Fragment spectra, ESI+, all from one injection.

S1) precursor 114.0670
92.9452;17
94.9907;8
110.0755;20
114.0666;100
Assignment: Ion formula probably C4H8N3O+. It comes off at 431 s.

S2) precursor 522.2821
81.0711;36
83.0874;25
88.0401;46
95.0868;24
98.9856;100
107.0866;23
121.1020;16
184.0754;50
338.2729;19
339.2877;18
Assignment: A weak lead: LPS 18:2, C24H44NO9P, [M+H]+. Estimated probability 0.58. It comes off at 347 s.
Peak formulas, by exact mass: 81.0711 C6H9+; 83.0874 C6H11+; 88.0401 C3H6NO2+; 95.0868 C7H11+; 98.9856 H4O4P+; 107.0866 C8H11+; 121.1020 C9H13+; 339.2877 C21H39O3+

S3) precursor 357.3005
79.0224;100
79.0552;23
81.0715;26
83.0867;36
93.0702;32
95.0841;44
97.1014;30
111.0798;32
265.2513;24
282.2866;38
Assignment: Ion formula C21H41O4+; adduct and structure open. Estimated probability 0.96. It comes off at 295 s.
Peak formulas, by exact mass: 79.0552 C6H7+; 81.0715 C6H9+; 83.0867 C6H11+; 93.0702 C7H9+; 95.0841 C7H11+; 97.1014 C7H13+; 111.0798 C7H11O+; 265.2513 C18H33O+ (C3H8O3 lost)

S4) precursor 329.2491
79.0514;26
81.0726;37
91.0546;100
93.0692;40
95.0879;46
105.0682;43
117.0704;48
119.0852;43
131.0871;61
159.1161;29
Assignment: Ion formula probably C22H33O2+. Likely class: Steroids and steroid derivatives. Estimated probability 0.89. It comes off at 293 s.
Peak formulas, by exact mass: 91.0546 C7H7+; 93.0692 C7H9+; 105.0682 C8H9+; 117.0704 C9H9+; 119.0852 C9H11+; 131.0871 C10H11+; 159.1161 C12H15+

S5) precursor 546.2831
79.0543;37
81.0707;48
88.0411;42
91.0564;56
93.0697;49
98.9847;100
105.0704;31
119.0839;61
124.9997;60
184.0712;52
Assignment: A weak lead: LPS 18:1, C24H46NO9P, [M+Na]+. Another ion of the same compound would help confirm this. Estimated probability 0.61. It comes off at 305 s.
Peak formulas, by exact mass: 79.0543 C6H7+; 81.0707 C6H9+; 88.0411 C3H6NO2+; 93.0697 C7H9+; 105.0704 C8H9+

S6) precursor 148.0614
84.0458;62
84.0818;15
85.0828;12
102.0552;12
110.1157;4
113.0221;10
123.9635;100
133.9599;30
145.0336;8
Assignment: Ion formula C5H10NO4+; adduct and structure open. Much of the strong signal is not assigned to this ion. It comes off at 404 s.

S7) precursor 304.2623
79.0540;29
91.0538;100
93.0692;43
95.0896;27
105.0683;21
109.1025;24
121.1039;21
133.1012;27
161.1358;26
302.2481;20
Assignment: Ion formula probably C20H34NO+. It comes off at 297 s.

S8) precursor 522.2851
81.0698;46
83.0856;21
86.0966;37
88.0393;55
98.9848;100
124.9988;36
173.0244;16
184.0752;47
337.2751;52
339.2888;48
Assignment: Low-mass fragments fit 88.0393 C3H6NO2+, 86.0966 C5H12N+, 83.0856 C6H11+. It comes off at 315 s.

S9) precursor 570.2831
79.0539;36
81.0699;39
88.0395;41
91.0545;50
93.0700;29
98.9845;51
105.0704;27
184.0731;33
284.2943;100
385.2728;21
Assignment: Tentative formulas, best first: C28H45NO9P+ (86% of fragment height). Low-mass fragments fit 88.0395 C3H6NO2+. It comes off at 311 s.

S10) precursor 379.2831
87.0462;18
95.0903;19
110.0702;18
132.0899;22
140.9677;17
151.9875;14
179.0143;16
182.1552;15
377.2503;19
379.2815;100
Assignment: Ion formula C21H40NaO4+; adduct and structure open. Another ion of the same compound would help confirm this. It comes off at 294 s.

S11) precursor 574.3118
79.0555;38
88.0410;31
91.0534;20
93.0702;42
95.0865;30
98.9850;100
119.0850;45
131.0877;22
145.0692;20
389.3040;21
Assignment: Low-mass fragments fit 95.0865 C7H11+, 88.0410 C3H6NO2+, 79.0555 C6H7+. It comes off at 327 s.

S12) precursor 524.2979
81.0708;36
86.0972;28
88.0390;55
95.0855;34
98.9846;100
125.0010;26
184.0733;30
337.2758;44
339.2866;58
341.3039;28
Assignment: A weak lead: LPS 18:1, C24H46NO9P, [M+H]+. Estimated probability 0.59. It comes off at 323 s.
Peak formulas, by exact mass: 81.0708 C6H9+; 86.0972 C5H12N+; 88.0390 C3H6NO2+; 95.0855 C7H11+; 98.9846 H4O4P+; 125.0010 C2H6O4P+; 184.0733 C5H15NO4P+; 337.2758 C21H37O3+; 339.2866 C21H39O3+; 341.3039 C21H41O3+

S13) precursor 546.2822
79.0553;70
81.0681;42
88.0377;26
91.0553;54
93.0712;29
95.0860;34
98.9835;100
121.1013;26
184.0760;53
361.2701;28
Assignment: A weak lead: LPS 18:1, C24H46NO9P, [M+Na]+. Another ion of the same compound would help confirm this. Estimated probability 0.68. It comes off at 335 s.
Peak formulas, by exact mass: 79.0553 C6H7+; 88.0377 C3H6NO2+; 91.0553 C7H7+; 93.0712 C7H9+; 95.0860 C7H11+; 121.1013 C9H13+; 184.0760 C12H10NO+

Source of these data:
Species: Mus musculus
Acquired on: maXis
Material: footpad tissue
Project: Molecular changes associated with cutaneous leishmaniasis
Tags: Leishmania major, cutaneous leishmaniasis, footpads, cell culture, parasite
